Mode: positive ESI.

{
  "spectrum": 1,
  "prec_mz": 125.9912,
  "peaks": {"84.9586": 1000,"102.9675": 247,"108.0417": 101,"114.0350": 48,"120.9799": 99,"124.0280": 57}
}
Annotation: Reads as inorganic or metal-containing ion. (p = 0.80). Eluted at 3.0 min.

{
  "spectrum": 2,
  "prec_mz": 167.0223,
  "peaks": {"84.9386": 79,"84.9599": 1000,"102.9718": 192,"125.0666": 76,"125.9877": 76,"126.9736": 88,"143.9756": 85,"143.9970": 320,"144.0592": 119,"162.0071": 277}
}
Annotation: Reads as inorganic or metal-containing ion. (p = 0.80). Eluted at 3.3 min.

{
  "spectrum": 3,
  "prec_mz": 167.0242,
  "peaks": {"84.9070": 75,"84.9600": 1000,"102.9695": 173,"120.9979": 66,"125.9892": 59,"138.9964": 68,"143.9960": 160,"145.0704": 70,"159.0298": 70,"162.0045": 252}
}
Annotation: Reads as inorganic or metal-containing ion. (p = 0.80). Eluted at 3.4 min.

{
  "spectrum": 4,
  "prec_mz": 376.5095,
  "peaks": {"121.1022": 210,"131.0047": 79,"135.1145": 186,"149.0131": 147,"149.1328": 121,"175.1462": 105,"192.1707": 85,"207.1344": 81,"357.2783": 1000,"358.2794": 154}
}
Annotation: Small ions: 149.1328 C11H17+, 121.1022 C9H13+. Eluted at 5.2 min.

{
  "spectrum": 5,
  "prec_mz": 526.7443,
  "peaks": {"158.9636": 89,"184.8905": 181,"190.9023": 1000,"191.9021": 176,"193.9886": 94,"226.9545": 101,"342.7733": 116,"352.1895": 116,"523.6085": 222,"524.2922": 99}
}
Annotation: Unassigned. Eluted at 9.0 min.

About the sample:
Sample origin: Homo sapiens
Mass spectrometer: impact
Clinical group: healthy
Time: day 18
Method: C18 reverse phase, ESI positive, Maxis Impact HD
Material: feces
Extract: ethanol-water (9:1)
Study: Malawi Legume Study
Keywords: Stool, metabolomics
Repository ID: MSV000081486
